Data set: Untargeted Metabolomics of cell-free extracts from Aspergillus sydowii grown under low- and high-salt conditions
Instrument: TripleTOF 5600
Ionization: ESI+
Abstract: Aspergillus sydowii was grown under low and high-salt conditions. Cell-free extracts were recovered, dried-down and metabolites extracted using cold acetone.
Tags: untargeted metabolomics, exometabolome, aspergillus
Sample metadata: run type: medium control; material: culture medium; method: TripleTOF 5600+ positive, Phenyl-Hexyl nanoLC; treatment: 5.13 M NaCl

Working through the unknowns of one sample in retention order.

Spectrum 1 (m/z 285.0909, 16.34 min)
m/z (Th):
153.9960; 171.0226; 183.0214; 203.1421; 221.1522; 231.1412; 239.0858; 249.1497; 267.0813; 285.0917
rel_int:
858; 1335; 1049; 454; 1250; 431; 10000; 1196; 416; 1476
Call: Tentative formulas, best first: C20H13O2+, score 0.70; C12H17N2O4S+, score 0.29. If C20H13O2+: assigned ions: 267.0813 C20H11O+, 239.0858 C19H11+. Mass differences fit CH2O2 to 239.0858.

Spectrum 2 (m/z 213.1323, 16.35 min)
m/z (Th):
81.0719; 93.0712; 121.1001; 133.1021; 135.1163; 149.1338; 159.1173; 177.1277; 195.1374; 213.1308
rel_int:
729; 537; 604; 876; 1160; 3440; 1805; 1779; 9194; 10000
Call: Ion formula probably C12H21OS+. The call may need more than this one scan.

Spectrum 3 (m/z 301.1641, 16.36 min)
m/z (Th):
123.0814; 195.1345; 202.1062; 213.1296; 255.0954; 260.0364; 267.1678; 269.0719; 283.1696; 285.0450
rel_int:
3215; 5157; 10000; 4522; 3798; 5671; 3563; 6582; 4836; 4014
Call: No confident match or formula.

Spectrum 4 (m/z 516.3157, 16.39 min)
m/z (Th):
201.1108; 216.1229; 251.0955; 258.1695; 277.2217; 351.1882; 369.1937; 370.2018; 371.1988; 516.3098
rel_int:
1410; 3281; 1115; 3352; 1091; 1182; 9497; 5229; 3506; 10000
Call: No confident match or formula.

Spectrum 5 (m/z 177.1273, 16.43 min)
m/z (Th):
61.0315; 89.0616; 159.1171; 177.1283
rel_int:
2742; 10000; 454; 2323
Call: Ion formula C12H17O+; adduct and structure open. Another ion of the same compound would help confirm this. Some main peaks are unassigned, so the spectrum may be mixed.

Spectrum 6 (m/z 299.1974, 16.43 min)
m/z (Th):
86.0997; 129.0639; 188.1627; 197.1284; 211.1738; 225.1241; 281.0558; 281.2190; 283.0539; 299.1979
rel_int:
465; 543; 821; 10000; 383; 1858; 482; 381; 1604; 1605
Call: Tentative formulas, best first: C15H27N2O4+, score 0.08.

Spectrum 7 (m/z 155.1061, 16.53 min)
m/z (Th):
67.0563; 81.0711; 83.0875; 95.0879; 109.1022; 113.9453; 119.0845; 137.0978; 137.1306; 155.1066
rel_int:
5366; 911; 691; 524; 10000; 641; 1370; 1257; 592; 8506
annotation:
-; C6H9+ (C3H6O2 lost); -; -; C8H13+ (CH2O2 lost); -; -; C9H13O+ (H2O lost); -; precursor
Call: Ion C9H15O2+, likely [M+H]+ of C9H14O2; structure open. A better scan would help confirm this.

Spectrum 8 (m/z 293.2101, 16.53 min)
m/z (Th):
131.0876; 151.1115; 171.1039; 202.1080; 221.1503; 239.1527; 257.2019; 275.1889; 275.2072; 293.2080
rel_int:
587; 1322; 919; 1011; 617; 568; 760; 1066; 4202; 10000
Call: No confident match or formula.

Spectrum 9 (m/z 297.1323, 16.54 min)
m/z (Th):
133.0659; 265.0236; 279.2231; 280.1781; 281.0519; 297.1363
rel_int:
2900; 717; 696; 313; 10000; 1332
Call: Likely siloxane background ion.

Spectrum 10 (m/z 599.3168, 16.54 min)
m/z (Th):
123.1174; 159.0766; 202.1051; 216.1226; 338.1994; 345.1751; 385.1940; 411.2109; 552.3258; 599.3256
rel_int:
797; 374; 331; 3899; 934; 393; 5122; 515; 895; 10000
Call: Fragments with one fitting formula: 159.0766 C6H11N2O3+, 123.1174 C9H15+.

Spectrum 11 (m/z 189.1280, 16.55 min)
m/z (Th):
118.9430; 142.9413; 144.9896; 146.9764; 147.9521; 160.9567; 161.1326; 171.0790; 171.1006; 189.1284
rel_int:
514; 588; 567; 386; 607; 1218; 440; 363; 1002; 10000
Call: Ion formula probably C13H17O+. May be an in-source fragment.

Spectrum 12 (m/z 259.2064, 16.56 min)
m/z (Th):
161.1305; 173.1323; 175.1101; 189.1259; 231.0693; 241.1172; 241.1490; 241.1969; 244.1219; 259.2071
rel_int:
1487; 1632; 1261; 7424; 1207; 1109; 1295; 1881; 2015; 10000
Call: Ion formula probably C18H27O+.

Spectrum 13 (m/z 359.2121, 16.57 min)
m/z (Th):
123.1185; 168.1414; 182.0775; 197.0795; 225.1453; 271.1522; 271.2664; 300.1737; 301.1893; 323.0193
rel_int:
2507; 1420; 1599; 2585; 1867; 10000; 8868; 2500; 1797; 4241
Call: Ion formula probably C24H27N2O+.

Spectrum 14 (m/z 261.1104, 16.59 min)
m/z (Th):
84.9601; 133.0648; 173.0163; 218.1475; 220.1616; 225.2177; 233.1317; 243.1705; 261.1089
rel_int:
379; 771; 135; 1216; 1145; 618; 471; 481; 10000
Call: Ion formula probably C13H18NaO4+. Another ion of the same compound would help confirm this.

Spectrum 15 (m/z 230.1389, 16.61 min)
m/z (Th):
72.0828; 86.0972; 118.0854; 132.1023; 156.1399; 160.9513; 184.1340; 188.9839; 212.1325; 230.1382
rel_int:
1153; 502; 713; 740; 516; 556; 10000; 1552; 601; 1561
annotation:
-; C5H12N+; -; C6H14NO2+ (C5H6O2 lost); C9H18NO+ (C2H2O3 lost); -; C10H18NO2+ (CH2O2 lost); -; -; precursor
Call: Ion formula probably C11H20NO4+. The call may need more than this one scan.

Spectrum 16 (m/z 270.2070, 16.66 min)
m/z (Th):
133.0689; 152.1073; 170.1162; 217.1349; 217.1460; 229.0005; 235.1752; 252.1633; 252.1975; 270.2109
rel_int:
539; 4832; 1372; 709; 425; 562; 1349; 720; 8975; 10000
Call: Tentative formulas, best first: C15H28NO3+, score 0.91. If right, neutral C15H27NO3, [M+H]+. If C15H28NO3+: fragments: 252.1975 C15H26NO2+, 152.1073 C9H14NO+. Mass differences fit H2O to 252.1975.

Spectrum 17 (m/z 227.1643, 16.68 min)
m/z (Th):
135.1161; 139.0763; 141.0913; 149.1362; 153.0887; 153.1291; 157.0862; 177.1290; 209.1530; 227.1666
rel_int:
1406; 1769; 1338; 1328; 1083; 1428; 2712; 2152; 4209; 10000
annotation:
-; C8H11O2+ (C5H12O lost); C8H13O2+ (C5H10O lost); -; -; C10H17O+ (C3H6O2 lost); C8H13O3+ (C5H10 lost); C12H17O+ (CH6O2 lost); C13H21O2+ (H2O lost); precursor
Call: Ion C13H23O3+, likely [M+H]+ of C13H22O3; structure open.

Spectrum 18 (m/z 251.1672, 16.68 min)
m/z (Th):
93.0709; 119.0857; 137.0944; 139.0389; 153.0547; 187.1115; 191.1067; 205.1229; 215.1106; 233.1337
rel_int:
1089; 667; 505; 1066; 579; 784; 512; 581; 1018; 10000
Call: Unassigned.

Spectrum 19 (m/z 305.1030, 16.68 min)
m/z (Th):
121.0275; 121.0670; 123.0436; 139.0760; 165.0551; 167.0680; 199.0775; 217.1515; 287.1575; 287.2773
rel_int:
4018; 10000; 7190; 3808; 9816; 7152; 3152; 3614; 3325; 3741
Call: Ion formula probably C16H17O6+. A better scan would help confirm this.

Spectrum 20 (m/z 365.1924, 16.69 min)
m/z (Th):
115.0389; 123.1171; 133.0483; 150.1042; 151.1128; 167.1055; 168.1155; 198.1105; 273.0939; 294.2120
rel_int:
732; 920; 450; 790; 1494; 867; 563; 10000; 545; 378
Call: Fragments with one fitting formula: 123.1171 C9H15+, 115.0389 C5H7O3+.

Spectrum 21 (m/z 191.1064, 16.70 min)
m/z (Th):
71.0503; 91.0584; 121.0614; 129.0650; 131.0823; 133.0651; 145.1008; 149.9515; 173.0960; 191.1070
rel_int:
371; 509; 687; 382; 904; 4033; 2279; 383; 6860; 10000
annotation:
C4H7O+; -; -; -; -; C9H9O+ (C3H6O lost); C11H13+ (CH2O2 lost); -; C12H13O+ (H2O lost); precursor
Call: Ion formula probably C12H15O2+. May be an in-source fragment.

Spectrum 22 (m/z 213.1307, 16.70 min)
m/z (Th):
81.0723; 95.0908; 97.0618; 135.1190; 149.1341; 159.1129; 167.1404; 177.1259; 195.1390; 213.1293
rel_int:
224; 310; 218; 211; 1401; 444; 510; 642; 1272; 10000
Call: Fragments with one fitting formula: 149.1341 C11H17+.

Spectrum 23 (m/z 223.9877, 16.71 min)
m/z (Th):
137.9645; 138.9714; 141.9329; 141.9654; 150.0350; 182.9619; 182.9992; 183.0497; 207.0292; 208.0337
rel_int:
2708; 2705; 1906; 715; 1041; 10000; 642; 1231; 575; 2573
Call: Likely inorganic or metal-containing ion.

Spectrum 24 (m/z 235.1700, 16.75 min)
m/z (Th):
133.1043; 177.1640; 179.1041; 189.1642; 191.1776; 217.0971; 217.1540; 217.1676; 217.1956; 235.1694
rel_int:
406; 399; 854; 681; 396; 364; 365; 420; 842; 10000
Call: Ion formula probably C15H23O2+.

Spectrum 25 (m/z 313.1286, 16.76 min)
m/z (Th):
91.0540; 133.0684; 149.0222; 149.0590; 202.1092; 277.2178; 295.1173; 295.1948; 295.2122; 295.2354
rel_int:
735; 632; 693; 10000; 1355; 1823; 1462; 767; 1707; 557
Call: Ion formula probably C15H21O7+. The call may need more than this one scan.

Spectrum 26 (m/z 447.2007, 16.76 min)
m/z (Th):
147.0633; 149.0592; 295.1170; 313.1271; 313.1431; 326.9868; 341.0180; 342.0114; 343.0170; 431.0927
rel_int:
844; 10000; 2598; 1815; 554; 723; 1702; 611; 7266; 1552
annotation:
-; C9H9O2+; C15H19O6+; C15H21O7+; C19H21O4+; -; -; -; -; -
Call: Ion formula probably C24H31O8+.
Candidates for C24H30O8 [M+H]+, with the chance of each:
  O=C(OCCOCCOCCOCCOCCOC(=O)c1ccccc1)c1ccccc1 (28%)
  something else (72%)

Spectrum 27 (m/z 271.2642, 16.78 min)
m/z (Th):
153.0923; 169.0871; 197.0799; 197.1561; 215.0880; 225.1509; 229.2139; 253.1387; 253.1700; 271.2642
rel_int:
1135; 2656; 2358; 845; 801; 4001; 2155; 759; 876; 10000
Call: Ion formula probably C17H35O2+. A better scan would help confirm this.

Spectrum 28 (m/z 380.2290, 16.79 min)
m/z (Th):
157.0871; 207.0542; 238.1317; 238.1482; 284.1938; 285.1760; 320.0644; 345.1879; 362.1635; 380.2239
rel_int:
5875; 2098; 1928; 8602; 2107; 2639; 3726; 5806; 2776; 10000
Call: Fragments with one fitting formula: 157.0871 C8H13O3+.

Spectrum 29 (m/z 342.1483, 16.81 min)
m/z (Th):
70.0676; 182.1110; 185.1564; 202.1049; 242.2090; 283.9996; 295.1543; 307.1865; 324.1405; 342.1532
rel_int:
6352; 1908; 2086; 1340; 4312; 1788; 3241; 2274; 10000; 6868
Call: Mass differences fit H2O to 324.1405.

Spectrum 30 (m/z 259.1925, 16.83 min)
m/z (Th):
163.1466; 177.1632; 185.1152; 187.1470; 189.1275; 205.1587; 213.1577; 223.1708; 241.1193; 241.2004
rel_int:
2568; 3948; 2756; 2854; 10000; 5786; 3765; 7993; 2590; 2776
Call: Ion formula probably C14H27O4+. A better scan would help confirm this.
